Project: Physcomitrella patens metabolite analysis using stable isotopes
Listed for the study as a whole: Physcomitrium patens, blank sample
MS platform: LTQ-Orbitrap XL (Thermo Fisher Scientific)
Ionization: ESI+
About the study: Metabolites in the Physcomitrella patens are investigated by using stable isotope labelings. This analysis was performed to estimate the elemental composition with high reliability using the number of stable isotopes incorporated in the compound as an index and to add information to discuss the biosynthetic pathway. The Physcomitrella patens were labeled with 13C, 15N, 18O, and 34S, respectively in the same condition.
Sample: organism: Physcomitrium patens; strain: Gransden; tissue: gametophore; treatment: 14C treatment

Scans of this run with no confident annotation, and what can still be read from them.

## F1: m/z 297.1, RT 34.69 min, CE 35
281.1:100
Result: Likely siloxane background ion. A better scan would help confirm this.

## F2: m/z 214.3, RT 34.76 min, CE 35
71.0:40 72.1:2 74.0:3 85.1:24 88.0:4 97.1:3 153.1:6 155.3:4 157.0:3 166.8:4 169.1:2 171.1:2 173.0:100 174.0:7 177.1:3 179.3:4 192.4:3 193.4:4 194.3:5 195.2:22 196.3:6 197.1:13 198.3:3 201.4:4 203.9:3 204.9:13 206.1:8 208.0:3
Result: Ion formula probably C14H32N+. A better scan would help confirm this.

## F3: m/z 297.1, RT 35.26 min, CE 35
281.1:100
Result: Likely siloxane background ion. A better scan would help confirm this.

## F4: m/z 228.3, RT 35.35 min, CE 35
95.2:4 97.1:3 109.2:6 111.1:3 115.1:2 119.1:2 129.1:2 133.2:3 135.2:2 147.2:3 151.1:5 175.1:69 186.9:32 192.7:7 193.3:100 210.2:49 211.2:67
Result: Ion formula probably C15H34N+. The call may need more than this one scan.

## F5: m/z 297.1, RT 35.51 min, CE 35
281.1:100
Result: Likely siloxane background ion. A better scan would help confirm this.

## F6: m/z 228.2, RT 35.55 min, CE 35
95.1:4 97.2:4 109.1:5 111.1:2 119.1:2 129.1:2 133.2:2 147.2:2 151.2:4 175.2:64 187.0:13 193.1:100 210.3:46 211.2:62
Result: Ion formula probably C13H26NO2+. A better scan would help confirm this.

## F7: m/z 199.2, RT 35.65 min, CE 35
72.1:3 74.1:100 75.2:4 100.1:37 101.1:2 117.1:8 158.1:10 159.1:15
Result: Ion formula probably C11H23N2O+. The call may need more than this one scan.

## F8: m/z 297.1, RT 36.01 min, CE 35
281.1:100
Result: Likely siloxane background ion. A better scan would help confirm this.

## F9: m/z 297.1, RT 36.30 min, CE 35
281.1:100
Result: Likely siloxane background ion. A better scan would help confirm this.

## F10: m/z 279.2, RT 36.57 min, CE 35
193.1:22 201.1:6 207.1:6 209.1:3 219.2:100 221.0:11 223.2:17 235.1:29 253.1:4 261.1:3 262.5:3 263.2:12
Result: Ion formula probably C16H27N2O2+. The call may need more than this one scan.

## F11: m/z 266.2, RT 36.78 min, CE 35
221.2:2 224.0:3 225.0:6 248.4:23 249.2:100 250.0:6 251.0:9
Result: Ion formula probably C13H32NO4+. The call may need more than this one scan.

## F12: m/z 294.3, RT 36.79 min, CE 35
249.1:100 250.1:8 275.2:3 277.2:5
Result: Ion formula probably C15H36NO4+. The call may need more than this one scan.

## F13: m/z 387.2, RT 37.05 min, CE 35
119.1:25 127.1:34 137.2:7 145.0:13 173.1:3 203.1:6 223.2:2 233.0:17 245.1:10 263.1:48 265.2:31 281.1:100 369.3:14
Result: Ion formula probably C22H27O6+. The call may need more than this one scan.

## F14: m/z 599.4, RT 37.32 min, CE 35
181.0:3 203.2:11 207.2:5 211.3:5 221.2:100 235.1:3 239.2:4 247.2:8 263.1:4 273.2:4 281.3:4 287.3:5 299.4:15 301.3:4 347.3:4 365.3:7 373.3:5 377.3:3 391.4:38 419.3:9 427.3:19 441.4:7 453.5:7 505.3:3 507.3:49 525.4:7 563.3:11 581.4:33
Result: Ion formula probably C40H55O4+. The call may need more than this one scan.

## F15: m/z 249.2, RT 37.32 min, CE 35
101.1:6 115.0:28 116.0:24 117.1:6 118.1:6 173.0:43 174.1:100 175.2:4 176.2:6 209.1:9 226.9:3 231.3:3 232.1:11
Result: Ion formula probably C13H29O4+. The call may need more than this one scan.

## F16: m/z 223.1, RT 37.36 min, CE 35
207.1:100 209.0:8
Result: Likely siloxane background ion. A better scan would help confirm this.

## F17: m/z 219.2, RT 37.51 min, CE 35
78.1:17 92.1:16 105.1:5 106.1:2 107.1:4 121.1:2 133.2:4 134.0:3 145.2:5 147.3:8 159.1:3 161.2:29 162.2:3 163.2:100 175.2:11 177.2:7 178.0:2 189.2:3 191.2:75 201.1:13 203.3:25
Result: Ion formula probably C12H28OP+. The call may need more than this one scan.

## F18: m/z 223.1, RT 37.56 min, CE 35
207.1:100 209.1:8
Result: Likely siloxane background ion. A better scan would help confirm this.

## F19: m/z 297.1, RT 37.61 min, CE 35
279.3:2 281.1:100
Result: Likely siloxane background ion. A better scan would help confirm this.
